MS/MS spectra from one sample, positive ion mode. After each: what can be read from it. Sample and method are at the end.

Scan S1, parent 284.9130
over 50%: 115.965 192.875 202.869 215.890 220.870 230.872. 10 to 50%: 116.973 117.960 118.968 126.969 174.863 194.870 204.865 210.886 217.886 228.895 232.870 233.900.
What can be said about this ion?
Likely inorganic or metal-containing ion. tR 10.3 min.

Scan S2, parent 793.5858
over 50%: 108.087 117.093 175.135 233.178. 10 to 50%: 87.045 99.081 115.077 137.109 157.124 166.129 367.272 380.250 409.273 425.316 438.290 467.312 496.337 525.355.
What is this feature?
Small ions: 157.124 C9H17O2+, 137.109 C8H13N2+, 117.093 C6H13O2+, 87.045 C4H7O2+. No confident formula. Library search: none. tR 9.7 min.

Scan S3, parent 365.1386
over 50%: 365.138 [C20H22NaO5+ (precursor)]. 10 to 50%: 243.100. up to 10%: 81.070 [C6H9+].
Best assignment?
[M+Na]+ of C20H22O5; a weak lead is Di(propylene glycol) dibenzoate, CC(COCC(C)OC(=O)c1ccccc1)OC(=O)c1ccccc1 or something close to it. This scan alone may not settle the call. tR 10.6 min.
Possible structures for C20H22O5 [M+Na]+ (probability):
- Di(propylene glycol) dibenzoate, CC(COCC(C)OC(=O)c1ccccc1)OC(=O)c1ccccc1: 33%
- 2-(2-benzoyloxypropoxy)propyl benzoate, CC(COC(=O)c1ccccc1)OCC(C)OC(=O)c1ccccc1: 7%
- none of these: 60%

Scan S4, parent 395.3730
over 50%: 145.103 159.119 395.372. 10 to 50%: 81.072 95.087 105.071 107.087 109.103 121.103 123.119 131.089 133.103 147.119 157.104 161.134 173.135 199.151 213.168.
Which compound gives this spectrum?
Ion formula probably C29H47+. This scan alone may not settle the call. Much of the strong signal is not assigned to this ion. tR 9.1 min.

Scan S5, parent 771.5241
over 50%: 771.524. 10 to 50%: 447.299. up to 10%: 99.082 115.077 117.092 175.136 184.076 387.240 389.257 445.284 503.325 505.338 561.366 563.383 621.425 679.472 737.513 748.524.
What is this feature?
Small ions: 115.077 C6H11O2+, 99.082 C6H11O+. No confident formula. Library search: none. tR 9.6 min.

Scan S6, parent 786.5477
over 50%: 786.549 [C44H78NNaO7P+ (precursor)]. up to 10%: 184.076 [C12H10NO+] 185.078.
Identity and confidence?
Ion formula probably C44H78NNaO7P+. Another ion of the same compound would help confirm this. tR 9.5 min.

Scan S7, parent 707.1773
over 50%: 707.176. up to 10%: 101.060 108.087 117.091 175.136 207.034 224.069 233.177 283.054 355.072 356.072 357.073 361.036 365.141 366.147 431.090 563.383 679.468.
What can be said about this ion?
Likely siloxane background ion. This scan alone may not settle the call. tR 9.4 min.

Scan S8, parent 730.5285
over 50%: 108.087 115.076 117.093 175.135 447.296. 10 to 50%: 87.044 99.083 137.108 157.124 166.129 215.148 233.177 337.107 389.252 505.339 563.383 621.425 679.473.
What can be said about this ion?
Small ions: 157.124 C9H17O2+, 117.093 C6H13O2+, 87.044 C4H7O2+. No confident formula. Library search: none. tR 10.3 min.

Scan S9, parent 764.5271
over 50%: 764.528 [C43H75NO8P+ (precursor)]. up to 10%: 81.032 115.076 [C6H11O2+] 115.965 117.091 [C6H13O2+] 175.137 184.075 232.115 [C17H14N+] 389.256 409.269 438.291 467.304 467.818 505.337 525.863 563.385 [C33H56O5P+] 648.439 [C37H63NO6P+ (loss of C6H12O2)] 648.771.
What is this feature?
Ion formula probably C43H75NO8P+. This scan alone may not settle the call. tR 11.0 min.

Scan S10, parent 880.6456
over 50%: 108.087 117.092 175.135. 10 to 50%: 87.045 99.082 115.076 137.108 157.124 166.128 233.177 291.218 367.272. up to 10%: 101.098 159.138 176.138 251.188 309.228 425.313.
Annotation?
Small ions: 137.108 C8H13N2+, 87.045 C4H7O2+. No confident formula. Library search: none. tR 10.5 min.

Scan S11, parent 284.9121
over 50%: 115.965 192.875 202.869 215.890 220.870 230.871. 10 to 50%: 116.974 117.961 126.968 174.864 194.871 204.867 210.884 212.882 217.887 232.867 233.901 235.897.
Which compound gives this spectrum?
Likely inorganic or metal-containing ion. tR 10.8 min.

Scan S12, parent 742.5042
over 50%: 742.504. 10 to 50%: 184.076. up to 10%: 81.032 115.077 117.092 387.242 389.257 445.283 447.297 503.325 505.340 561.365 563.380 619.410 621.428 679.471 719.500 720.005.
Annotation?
Ranked ion formulas (unconfirmed): C40H73NO9P+ (score 0.33, explains 83%). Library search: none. tR 9.4 min.

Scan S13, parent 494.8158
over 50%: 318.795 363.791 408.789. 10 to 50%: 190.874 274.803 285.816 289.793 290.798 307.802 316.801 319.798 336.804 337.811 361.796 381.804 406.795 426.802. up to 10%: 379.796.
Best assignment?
Likely inorganic or metal-containing ion. tR 10.5 min.

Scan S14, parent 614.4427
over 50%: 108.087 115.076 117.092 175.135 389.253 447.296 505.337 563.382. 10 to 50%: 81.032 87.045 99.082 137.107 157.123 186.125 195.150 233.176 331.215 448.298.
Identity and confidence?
Small ions: 87.045 C4H7O2+. No confident formula. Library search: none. tR 10.6 min.

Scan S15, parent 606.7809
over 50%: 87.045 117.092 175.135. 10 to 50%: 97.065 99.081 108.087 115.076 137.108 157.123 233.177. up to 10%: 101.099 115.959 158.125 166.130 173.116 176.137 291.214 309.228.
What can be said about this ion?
Small ions: 137.108 C8H13N2+, 87.045 C4H7O2+. No confident formula. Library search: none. tR 10.7 min.

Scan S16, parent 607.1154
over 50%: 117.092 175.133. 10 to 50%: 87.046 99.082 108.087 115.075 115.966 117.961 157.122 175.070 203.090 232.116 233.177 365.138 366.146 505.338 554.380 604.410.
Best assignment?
Small ions: 99.082 C6H11O+, 87.046 C4H7O2+. No confident formula. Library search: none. tR 10.6 min.

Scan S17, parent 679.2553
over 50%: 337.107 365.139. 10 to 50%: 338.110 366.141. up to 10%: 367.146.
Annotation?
Ranked ion formulas (unconfirmed): C28H43N2O17+ (score 0.09, explains 75%). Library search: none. tR 11.1 min.

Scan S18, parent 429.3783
over 50%: 429.378 [C29H49O2+ (precursor)]. 10 to 50%: 95.087 [C7H11+] 159.118 [C12H15+] 175.114 [C12H15O+] 393.359 411.367 [C29H47O+ (loss of H2O)]. up to 10%: 81.071 [C6H9+] 135.119 145.103 [C11H13+] 147.119 [C11H15+] 149.098 [C10H13O+] 149.135 157.104 163.115 171.121 211.153 253.199 412.370.
Best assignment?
[M+H]+ of C29H48O2; a weak lead is CCC(CCC(C)C1CCC2C3C(=O)C=C4CC(O)CCC4(C)C3CCC12C)C(C)C or something close to it. Likely class: Steroids and steroid derivatives. tR 9.3 min.
Possible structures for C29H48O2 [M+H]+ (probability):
- CCC(CCC(C)C1CCC2C3C(=O)C=C4CC(O)CCC4(C)C3CCC12C)C(C)C: 24%
- 6alpha-hydroxystigmast-4-en-3-one, CCC(CCC(C)C1CCC2C3CC(O)C4=CC(=O)CCC4(C)C3CCC12C)C(C)C: 10%
- CCC(CCC(C)C1CCC2C3C(C=O)=C4CC(O)CCC4(C)C3CCC12C)C(C)C: 5%
- none of these: 61%

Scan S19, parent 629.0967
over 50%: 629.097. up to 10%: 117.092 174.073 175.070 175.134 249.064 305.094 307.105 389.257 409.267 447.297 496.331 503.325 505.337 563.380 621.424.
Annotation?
Likely siloxane background ion. This scan alone may not settle the call. tR 10.6 min.

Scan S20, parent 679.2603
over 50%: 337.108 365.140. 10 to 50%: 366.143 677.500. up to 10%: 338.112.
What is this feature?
Ranked ion formulas (unconfirmed): C33H43O15+ (score 0.40, explains 79%). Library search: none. tR 9.4 min.

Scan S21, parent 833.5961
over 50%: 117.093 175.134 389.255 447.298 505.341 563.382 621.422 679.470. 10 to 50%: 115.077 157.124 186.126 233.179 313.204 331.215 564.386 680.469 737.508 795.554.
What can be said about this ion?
Small ions: 157.124 C9H17O2+, 115.077 C6H11O2+. No confident formula. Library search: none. tR 9.9 min.

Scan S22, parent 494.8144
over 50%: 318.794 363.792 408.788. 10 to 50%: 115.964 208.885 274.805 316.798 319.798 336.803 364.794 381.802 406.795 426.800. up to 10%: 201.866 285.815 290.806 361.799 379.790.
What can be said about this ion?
Likely inorganic or metal-containing ion. tR 11.0 min.

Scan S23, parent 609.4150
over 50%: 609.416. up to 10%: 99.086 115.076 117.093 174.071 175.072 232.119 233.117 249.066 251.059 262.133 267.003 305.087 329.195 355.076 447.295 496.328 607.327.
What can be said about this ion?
Likely siloxane background ion. This scan alone may not settle the call. tR 10.3 min.

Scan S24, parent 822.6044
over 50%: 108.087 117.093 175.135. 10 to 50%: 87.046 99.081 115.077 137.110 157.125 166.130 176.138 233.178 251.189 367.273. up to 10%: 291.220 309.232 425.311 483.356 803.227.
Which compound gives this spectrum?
Small ions: 117.093 C6H13O2+, 87.046 C4H7O2+. No confident formula. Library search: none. tR 9.9 min.

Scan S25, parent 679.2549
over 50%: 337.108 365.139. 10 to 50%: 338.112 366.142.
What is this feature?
Ranked ion formulas (unconfirmed): C40H39O10+ (score 0.14, explains 86%). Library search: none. tR 10.6 min.

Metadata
Organism or sample type: Homo sapiens
Instrument: maXis
Treatment: after probiotic supplement
Method: C18 RP-UHPLC, positive, Bruker maXis Impact
Material: rectal swab
Clinical group: pregnant
Study: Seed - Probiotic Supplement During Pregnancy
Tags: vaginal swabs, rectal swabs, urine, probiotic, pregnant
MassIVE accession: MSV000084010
